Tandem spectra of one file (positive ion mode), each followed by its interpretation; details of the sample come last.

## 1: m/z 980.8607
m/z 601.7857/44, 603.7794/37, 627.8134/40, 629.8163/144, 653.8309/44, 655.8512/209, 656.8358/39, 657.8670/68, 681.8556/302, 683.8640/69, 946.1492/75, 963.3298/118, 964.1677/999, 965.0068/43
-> Best ion formula, uncertain: C63H114NO6+. Some main peaks are unassigned, so the spectrum may be mixed. Elutes at 4310 s.

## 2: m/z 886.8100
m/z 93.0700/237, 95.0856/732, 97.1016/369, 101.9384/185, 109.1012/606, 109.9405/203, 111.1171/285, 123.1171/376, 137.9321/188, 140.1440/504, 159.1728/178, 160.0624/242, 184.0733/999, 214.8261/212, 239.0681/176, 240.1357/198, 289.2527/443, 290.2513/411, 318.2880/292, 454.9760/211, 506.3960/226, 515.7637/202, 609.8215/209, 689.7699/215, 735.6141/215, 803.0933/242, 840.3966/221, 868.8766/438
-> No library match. Formula: undetermined. Low-mass fragments fit 140.1440 C9H18N+, 123.1171 C9H15+, 111.1171 C8H15+, 109.1012 C8H13+, 97.1016 C7H13+, 95.0856 C7H11+, 93.0700 C7H9+. Elutes at 4314 s.

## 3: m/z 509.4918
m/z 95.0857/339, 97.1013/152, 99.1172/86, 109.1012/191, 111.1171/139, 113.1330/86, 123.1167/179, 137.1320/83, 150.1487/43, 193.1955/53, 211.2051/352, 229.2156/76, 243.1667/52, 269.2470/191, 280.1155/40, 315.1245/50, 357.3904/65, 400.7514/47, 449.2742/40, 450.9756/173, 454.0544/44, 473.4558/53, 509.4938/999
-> Best ion formula, uncertain: C33H65O3+. A better scan would help confirm this. (p = 0.79). Elutes at 4317 s.
Annotated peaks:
- 509.4938: C33H65O3+ (precursor)
- 269.2470: C17H33O2+
- 229.2156: C14H29O2+
- 211.2051: C14H27O+
- 193.1955: C14H25+
- 137.1320: C10H17+
- 123.1167: C9H15+
- 113.1330: C8H17+
- 111.1171: C8H15+
- 109.1012: C8H13+
- 99.1172: C7H15+
- 97.1013: C7H13+
- 95.0857: C7H11+

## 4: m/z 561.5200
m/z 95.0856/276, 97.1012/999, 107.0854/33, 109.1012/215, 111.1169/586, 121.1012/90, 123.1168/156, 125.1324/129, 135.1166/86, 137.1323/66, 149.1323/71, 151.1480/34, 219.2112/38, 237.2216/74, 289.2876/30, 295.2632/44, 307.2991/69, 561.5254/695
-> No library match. Ranked ion formulas (unconfirmed): C32H69N2O5+ (100% of fragment height); C37H69O3+ (100% of fragment height). Low-mass fragments fit 149.1323 C11H17+, 137.1323 C10H17+, 135.1166 C10H15+, 125.1324 C9H17+, 123.1168 C9H15+, 121.1012 C9H13+, 111.1169 C8H15+, 109.1012 C8H13+, 97.1012 C7H13+, 95.0856 C7H11+. Elutes at 4317 s.

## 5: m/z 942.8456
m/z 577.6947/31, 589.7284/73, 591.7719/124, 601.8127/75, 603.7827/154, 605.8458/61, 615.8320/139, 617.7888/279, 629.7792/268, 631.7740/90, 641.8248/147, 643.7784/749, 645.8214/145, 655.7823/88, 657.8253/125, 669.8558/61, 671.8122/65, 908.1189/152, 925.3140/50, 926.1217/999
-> Best ion formula, uncertain: C60H112NO6+. Elutes at 4320 s.

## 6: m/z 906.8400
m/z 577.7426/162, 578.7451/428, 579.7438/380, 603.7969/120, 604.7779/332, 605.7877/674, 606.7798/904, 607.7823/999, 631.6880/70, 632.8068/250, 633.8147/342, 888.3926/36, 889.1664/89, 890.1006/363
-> Best ion formula, uncertain: C57H112NO6+. A better scan would help confirm this. Elutes at 4322 s.

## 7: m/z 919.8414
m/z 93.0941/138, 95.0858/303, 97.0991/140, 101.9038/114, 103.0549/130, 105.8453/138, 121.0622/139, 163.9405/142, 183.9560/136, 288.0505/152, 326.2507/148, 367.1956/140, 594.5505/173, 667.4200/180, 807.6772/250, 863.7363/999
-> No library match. Formula: undetermined. Low-mass fragments fit 103.0549 C8H7+, 95.0858 C7H11+. Elutes at 4325 s.

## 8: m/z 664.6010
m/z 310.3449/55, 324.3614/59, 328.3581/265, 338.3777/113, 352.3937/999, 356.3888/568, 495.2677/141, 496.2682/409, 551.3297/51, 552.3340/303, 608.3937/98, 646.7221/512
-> Reads as inorganic or metal-containing ion. A better scan would help confirm this. (p = 0.73). Elutes at 4329 s.

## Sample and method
Organism or sample type: Homo sapiens
Mass spectrometer: LTQ Orbitrap Velos
Treatment: icMERS-CoV infection
Method: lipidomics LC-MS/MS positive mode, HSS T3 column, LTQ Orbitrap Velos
Material: primary human airway epithelial cells
Time: 36 h
Dataset: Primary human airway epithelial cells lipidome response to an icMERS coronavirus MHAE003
